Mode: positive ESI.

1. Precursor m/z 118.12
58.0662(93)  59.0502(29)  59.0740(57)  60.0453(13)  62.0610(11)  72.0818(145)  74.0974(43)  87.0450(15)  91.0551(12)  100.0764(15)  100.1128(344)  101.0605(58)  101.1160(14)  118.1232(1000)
Formula: undetermined. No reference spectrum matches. RT = 410 s

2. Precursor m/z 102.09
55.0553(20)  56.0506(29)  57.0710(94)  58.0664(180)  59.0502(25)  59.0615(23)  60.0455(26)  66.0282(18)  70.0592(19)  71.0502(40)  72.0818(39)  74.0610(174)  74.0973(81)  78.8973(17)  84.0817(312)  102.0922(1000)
Formula: undetermined. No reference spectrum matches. RT = 413 s

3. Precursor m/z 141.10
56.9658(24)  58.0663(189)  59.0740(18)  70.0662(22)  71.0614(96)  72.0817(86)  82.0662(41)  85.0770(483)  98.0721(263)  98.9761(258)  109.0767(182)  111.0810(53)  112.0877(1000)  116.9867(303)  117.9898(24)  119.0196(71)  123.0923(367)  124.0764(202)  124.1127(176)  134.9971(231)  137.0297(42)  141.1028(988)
By mass alone: 85.0770 C4H9N2+, 72.0817 C4H10N+, 71.0614 C3H7N2+. Formula: undetermined. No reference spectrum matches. RT = 414 s

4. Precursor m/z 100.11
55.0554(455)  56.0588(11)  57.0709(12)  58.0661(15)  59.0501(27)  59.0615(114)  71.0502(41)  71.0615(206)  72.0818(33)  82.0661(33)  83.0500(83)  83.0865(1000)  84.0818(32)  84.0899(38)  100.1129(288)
Formula: undetermined. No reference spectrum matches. RT = 415 s

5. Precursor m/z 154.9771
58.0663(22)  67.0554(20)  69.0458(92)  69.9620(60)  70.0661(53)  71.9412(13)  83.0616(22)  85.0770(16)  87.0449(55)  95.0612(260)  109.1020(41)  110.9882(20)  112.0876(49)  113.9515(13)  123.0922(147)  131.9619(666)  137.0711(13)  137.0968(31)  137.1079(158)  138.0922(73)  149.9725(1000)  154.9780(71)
Formula: undetermined. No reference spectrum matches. RT = 415 s

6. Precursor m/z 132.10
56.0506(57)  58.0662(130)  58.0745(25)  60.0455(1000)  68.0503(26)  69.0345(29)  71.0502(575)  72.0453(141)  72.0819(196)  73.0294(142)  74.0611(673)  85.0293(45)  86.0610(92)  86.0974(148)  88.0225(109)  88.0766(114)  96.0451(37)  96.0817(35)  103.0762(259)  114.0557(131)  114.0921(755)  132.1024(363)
By mass alone: 88.0766 C4H10NO+, 86.0610 C4H8NO+, 74.0611 C3H8NO+, 72.0453 C3H6NO+. Formula: undetermined. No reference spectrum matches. RT = 417 s

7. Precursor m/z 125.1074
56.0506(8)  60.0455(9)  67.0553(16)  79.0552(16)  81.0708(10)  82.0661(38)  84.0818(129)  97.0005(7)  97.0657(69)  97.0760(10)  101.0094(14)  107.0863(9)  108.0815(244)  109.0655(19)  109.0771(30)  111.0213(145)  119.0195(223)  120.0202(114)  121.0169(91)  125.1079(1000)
By mass alone: 109.0771 C6H9N2+, 108.0815 C7H10N+, 84.0818 C5H10N+, 82.0661 C5H8N+, 79.0552 C6H7+, 67.0553 C5H7+. Often a marker: 84.0818 (lysine or pipecolate immonium); isomers are possible. Formula: undetermined. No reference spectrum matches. RT = 419 s

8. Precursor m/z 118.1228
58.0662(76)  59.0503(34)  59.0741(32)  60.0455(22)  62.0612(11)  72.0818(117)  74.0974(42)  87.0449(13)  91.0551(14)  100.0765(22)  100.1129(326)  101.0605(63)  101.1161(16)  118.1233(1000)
By mass alone: 100.1129 C6H14N+, 74.0974 C4H12N+, 72.0818 C4H10N+. Formula: undetermined. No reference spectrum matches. RT = 420 s

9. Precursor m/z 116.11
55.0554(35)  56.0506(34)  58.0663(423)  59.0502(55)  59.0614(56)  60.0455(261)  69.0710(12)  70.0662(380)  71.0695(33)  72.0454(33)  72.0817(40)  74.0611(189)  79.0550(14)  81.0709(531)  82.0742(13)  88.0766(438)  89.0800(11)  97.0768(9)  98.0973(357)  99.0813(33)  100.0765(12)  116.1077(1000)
By mass alone: 74.0611 C3H8NO+, 70.0662 C4H8N+, 59.0502 C3H7O+. Often a marker: 70.0662 (proline immonium); isomers are possible. Formula: undetermined. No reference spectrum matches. RT = 421 s

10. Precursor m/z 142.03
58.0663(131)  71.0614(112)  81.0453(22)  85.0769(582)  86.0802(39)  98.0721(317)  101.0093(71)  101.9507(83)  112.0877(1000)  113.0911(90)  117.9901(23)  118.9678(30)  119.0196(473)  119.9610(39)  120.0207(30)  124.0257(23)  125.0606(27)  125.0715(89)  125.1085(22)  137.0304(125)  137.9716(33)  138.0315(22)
Formula: undetermined. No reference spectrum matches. RT = 423 s

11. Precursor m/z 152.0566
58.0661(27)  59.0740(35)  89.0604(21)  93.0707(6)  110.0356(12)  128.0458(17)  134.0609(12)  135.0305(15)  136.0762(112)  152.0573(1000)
By mass alone: 89.0604 C4H9O2+. Often a marker: 89.0604 (polyethylene glycol unit); isomers are possible. Formula: undetermined. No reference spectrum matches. RT = 427 s

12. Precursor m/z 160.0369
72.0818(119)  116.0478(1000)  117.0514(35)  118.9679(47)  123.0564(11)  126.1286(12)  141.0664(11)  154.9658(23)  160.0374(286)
Formula: undetermined. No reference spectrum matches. RT = 431 s

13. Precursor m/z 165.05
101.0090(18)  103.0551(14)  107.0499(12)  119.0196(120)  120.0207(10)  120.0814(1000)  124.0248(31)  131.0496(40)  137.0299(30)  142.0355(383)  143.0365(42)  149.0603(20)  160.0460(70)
Likely magnesium adduct ion: MgC6H9N2O2+. A better scan would help confirm this. Confidence 0.91. RT = 439 s

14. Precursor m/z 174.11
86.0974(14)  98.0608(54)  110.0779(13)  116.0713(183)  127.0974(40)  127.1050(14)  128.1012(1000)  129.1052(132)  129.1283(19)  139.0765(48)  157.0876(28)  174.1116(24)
By mass alone: 116.0713 C5H10NO2+, 98.0608 C5H8NO+. Formula: undetermined. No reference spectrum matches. RT = 442 s

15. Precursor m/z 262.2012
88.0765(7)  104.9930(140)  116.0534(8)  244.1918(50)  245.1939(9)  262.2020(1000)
By mass alone: 88.0765 C4H10NO+. Formula: undetermined. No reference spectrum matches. RT = 450 s

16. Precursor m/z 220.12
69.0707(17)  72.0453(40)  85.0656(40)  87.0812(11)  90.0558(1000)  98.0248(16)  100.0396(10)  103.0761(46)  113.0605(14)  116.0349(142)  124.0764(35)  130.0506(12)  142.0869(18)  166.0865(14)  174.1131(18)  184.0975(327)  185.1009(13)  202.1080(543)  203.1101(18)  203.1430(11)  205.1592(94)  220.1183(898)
By mass alone: 116.0349 C4H6NO3+, 90.0558 C3H8NO2+. Formula: undetermined. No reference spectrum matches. RT = 450 s

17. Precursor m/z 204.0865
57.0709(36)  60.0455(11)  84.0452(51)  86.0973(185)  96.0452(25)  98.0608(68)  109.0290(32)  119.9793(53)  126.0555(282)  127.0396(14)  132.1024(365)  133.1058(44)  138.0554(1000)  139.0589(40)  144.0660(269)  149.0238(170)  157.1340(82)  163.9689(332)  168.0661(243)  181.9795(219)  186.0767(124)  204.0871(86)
By mass alone: 144.0660 C6H10NO3+, 138.0554 C7H8NO2+, 132.1024 C6H14NO2+, 126.0555 C6H8NO2+, 98.0608 C5H8NO+, 86.0973 C5H12N+, 84.0452 C4H6NO+. Often a marker: 86.0973 (leucine or isoleucine immonium); isomers are possible. Formula: undetermined. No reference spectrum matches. RT = 451 s

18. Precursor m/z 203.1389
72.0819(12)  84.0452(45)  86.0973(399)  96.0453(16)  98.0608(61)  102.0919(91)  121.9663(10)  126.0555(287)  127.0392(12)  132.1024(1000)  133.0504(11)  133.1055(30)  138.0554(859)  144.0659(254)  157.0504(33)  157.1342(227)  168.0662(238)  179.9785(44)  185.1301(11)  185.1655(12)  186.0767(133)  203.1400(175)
By mass alone: 157.1342 C8H17N2O+, 144.0659 C6H10NO3+, 132.1024 C6H14NO2+, 102.0919 C5H12NO+, 98.0608 C5H8NO+, 86.0973 C5H12N+. Often a marker: 86.0973 (leucine or isoleucine immonium); isomers are possible. Formula: undetermined. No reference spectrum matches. RT = 451 s

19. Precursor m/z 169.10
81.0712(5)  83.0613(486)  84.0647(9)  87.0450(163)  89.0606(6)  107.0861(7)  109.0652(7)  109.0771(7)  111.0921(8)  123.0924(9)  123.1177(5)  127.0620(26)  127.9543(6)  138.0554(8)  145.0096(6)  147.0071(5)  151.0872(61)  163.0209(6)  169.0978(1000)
By mass alone: 87.0450 C4H7O2+, 83.0613 C4H7N2+. Formula: undetermined. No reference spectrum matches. RT = 454 s

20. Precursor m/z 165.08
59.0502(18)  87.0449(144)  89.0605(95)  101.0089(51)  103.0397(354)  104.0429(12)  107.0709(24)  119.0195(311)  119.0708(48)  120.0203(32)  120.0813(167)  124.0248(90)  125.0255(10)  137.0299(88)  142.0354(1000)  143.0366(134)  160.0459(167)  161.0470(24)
By mass alone: 120.0813 C8H10N+. Often a marker: 120.0813 (phenylalanine immonium); isomers are possible. Formula: undetermined. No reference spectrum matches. RT = 461 s

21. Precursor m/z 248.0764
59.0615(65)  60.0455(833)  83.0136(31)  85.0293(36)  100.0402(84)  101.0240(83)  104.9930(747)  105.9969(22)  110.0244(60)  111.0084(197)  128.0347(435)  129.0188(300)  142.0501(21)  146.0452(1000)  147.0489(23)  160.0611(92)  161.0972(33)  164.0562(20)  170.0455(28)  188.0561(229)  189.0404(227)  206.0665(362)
By mass alone: 128.0347 C5H6NO3+, 111.0084 C5H3O3+, 110.0244 C5H4NO2+, 101.0240 C4H5O3+, 100.0402 C4H6NO2+. Formula: undetermined. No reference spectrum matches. RT = 470 s

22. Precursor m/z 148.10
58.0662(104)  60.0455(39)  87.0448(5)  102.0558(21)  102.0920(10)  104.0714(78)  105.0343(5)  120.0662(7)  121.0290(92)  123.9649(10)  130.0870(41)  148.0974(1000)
Formula: undetermined. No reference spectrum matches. RT = 471 s

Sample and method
Species: Avena barbata
Instrument: Q Exactive
Preparation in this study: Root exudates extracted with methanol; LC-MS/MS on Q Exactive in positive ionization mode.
Sample: time: 3 weeks; material: root exudate; extract: methanol; setting: hydroponic culture; method: positive mode, MS/MS, Q Exactive
Dataset: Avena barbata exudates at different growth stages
